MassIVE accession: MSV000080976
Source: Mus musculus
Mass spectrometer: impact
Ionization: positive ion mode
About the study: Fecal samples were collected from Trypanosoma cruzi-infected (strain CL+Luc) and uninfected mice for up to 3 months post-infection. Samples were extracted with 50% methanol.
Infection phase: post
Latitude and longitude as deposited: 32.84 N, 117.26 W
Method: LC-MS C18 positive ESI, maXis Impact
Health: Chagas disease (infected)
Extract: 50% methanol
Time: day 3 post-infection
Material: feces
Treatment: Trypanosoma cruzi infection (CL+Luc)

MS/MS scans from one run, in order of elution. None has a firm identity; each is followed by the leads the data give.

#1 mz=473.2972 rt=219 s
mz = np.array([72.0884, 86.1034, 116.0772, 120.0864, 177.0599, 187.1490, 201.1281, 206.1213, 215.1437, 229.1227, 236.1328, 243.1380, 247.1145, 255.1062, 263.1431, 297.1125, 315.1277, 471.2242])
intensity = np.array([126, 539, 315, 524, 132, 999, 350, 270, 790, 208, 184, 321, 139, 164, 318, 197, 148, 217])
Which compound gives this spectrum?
Likely formula C22H40N4O7 ([M+H]+, ion C22H41N4O7+). This scan alone may not settle the call.
Peaks:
187.1490 C14H19+
201.1281 C14H17O+
215.1437 C15H19O+
229.1227 C15H17O2+
247.1145 C18H15O+

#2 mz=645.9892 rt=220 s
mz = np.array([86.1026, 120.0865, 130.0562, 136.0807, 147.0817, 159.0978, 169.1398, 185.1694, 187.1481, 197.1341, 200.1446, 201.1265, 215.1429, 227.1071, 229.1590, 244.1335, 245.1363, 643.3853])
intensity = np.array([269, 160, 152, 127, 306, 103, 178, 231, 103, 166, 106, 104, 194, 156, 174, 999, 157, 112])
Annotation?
No annotation.

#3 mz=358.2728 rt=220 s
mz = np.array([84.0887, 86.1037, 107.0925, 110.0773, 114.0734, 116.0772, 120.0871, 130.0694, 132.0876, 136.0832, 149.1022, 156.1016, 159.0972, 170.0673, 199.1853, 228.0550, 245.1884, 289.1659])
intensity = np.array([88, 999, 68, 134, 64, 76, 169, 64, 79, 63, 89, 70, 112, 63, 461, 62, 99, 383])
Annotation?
Tentative composition C18H36N3O4+. This scan alone may not settle the call. Much of the strong signal is not assigned to this ion.

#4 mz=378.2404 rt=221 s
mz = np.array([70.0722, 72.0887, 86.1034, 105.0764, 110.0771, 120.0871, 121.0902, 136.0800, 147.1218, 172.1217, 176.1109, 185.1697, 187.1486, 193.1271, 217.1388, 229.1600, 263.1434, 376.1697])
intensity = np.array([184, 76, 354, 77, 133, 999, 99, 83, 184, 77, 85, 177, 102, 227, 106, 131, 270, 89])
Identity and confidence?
Tentative composition C20H32N3O4+. Much of the strong signal is not assigned to this ion.

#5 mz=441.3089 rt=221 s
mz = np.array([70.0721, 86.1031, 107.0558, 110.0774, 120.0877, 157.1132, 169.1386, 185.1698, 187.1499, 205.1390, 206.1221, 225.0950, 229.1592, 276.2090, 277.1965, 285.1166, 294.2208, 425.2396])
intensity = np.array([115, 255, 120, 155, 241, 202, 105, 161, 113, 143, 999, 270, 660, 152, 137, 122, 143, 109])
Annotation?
Likely formula C22H40N4O5 ([M+H]+, ion C22H41N4O5+). Much of the strong signal is not assigned to this ion.

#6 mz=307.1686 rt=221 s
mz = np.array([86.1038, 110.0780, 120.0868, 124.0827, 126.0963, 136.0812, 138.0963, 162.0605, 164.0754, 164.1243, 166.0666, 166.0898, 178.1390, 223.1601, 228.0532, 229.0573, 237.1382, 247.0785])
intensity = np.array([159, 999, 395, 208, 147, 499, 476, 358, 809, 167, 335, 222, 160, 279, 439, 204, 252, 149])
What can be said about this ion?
The ion is C16H23N2O4+. This scan alone may not settle the call. Much of the strong signal is not assigned to this ion.

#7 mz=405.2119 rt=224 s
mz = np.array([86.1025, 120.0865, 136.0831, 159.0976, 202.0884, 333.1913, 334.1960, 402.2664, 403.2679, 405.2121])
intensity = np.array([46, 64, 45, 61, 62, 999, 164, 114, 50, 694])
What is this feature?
Likely formula C17H34O9 ([M+Na]+, ion C17H34NaO9+).
Structure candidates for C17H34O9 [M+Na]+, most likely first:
0.24 CCOCCOCCOCCOCCOCCOCCOCCC(=O)O
0.76 none of these

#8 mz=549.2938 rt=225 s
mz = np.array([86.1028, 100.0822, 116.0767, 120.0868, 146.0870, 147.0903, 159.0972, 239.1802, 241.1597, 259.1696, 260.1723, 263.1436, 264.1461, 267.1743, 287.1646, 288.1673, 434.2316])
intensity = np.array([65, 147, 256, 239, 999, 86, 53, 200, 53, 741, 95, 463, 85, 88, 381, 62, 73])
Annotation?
Tentative composition C27H41N4O8+.
Peaks:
239.1802 C18H23+
241.1597 C17H21O+
259.1696 C17H23O2+
263.1436 C19H19O+
434.2316 C22H32N3O6+
